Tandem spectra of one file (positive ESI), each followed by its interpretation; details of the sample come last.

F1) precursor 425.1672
70.066 5 C4H8N+
72.081 15 C4H10N+
84.045 6 C4H6NO+
86.096 8 C5H12N+
110.071 5 C5H8N3+
120.081 100 C8H10N+
130.050 7 C5H8NO3+
136.076 6 C8H10NO+
175.107 4 C7H15N2O3+
178.941 3
223.108 24 C11H15N2O3+
249.123 6 C13H17N2O3+
261.110 4
Ion C18H25N4O8+, likely [M+H]+ of C18H24N4O8; structure open. A better scan would help confirm this. It comes off at 0.8 min.
Ranked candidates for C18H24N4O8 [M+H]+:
- Asn-Glu-Tyr, NC(=O)CC(N)C(=O)NC(CCC(=O)O)C(=O)NC(Cc1ccc(O)cc1)C(=O)O (0.41)
- something else (0.59)

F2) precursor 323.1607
70.066 18 C4H8N+
72.081 15 C4H10N+
84.045 8 C4H6NO+
84.081 14 C5H10N+
86.097 16 C5H12N+
102.091 100 C5H12NO+
110.071 8
129.102 7 C6H13N2O+
323.160 11 precursor
Best ion formula, uncertain: C16H23N2O5+. It comes off at 0.6 min.

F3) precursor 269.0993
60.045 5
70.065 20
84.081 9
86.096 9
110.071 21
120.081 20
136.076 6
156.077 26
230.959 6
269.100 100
Ranked ion formulas (unconfirmed): C9H13N6O4+, score 0.69. Top candidate: [M+H]+ of C9H12N6O4. Assuming C9H13N6O4+: fragment formulas: 156.077 C6H10N3O2+, 110.071 C5H8N3+, 84.081 C5H10N+, 70.065 C4H8N+, 60.045 C2H6NO+. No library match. It comes off at 0.9 min.

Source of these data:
Organism: Mus musculus
Acquired on: Q Exactive
Method: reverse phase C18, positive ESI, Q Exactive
Extract: methanol-water (1:1)
Dataset: ABX 3D Mouse Plates 1-16
Repository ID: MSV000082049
